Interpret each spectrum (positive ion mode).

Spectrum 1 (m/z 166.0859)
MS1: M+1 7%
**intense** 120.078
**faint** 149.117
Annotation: Tentative composition C9H12NO2+. A better scan would help confirm this. Eluted at 14.7 min. Energy setting: 35.

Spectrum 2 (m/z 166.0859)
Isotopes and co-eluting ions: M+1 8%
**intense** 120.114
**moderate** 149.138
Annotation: Tentative composition C9H12NO2+. A better scan would help confirm this. Much of the strong signal is not assigned to this ion. Eluted at 14.7 min. Energy setting: 35.

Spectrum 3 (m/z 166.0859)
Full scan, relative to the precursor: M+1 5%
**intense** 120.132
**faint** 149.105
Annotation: Ion formula C9H12NO2+; adduct and structure open. A better scan would help confirm this. Much of the strong signal is not assigned to this ion. Eluted at 14.8 min. Energy setting: 35.

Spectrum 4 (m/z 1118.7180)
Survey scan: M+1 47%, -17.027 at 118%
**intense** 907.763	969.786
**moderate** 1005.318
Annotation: Tentative composition C60H96N9O11+. Another ion of the same compound would help confirm this. Much of the strong signal is not assigned to this ion. Eluted at 14.8 min. Energy setting: 35.

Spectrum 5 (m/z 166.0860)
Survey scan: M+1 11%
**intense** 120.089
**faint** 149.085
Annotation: Tentative composition C9H12NO2+. Much of the strong signal is not assigned to this ion. Eluted at 14.8 min. Energy setting: 35.

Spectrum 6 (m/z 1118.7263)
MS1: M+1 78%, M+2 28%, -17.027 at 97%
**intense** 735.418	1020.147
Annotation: Tentative composition C60H96N9O11+. Another ion of the same compound would help confirm this. Eluted at 14.9 min. Energy setting: 35.

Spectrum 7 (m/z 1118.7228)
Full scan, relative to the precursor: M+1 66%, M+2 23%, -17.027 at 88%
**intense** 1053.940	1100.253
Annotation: Tentative composition C60H96N9O11+. Another ion of the same compound would help confirm this. Much of the strong signal is not assigned to this ion. Eluted at 15.0 min. Energy setting: 35.

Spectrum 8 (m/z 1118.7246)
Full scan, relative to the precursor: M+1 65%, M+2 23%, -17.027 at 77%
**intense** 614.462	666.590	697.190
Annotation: Tentative composition C60H96N9O11+. Another ion of the same compound would help confirm this. Much of the strong signal is not assigned to this ion. Eluted at 15.0 min. Energy setting: 35.

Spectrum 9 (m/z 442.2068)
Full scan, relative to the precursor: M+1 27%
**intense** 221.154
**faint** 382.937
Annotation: Likely siloxane background ion. A better scan would help confirm this. Eluted at 15.0 min. Energy setting: 35.

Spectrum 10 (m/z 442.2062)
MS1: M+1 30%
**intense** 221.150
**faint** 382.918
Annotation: Likely siloxane background ion. A better scan would help confirm this. Eluted at 15.1 min. Energy setting: 35.

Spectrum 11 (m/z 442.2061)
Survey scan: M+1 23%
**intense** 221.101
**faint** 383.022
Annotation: Likely siloxane background ion. A better scan would help confirm this. Eluted at 15.1 min. Energy setting: 35.

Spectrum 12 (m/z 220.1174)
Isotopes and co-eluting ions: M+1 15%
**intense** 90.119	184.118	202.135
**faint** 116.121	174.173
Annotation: Ion formula C9H18NO5+; adduct and structure open. A better scan would help confirm this. Much of the strong signal is not assigned to this ion. Eluted at 15.1 min. Energy setting: 35.

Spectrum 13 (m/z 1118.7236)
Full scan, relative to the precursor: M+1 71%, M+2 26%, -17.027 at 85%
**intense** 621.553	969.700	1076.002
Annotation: Tentative composition C60H96N9O11+. Another ion of the same compound would help confirm this. Eluted at 15.1 min. Energy setting: 35.

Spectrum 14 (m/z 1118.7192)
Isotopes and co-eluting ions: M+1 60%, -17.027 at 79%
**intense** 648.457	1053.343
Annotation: Tentative composition C60H96N9O11+. Another ion of the same compound would help confirm this. Much of the strong signal is not assigned to this ion. Eluted at 15.2 min. Energy setting: 35.

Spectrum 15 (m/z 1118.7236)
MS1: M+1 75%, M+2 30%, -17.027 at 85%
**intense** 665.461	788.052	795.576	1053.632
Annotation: Tentative composition C60H96N9O11+. Another ion of the same compound would help confirm this. Eluted at 15.2 min. Energy setting: 35.

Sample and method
Study organism: Brassica oleracea var. capitata
Acquired on: LTQ-FT (Thermo Fisher Scientific)
This injection: cultivar: YR Tenkuu; tissue: leaf; organism: Brassica oleracea var. capitata
Project: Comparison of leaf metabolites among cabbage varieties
